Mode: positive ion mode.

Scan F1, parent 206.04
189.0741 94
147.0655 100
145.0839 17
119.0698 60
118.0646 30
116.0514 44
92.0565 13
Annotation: Likely siloxane background ion. This scan alone may not settle the call. RT = 257 s

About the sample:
Organism: Mus musculus
Mass spectrometer: ABI Sciex 5600 TripleTOF
Preparation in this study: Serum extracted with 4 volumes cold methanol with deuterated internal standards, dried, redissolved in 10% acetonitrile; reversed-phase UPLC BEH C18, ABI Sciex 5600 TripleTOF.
Run details: material: serum; genotype: Ahr knockout (Ahr-/-); treatment: none (chow diet); chromatography: Reversed phase; ACQUITY UPLC BEH C18 (100 x 2.1mm,1.7um)
Title: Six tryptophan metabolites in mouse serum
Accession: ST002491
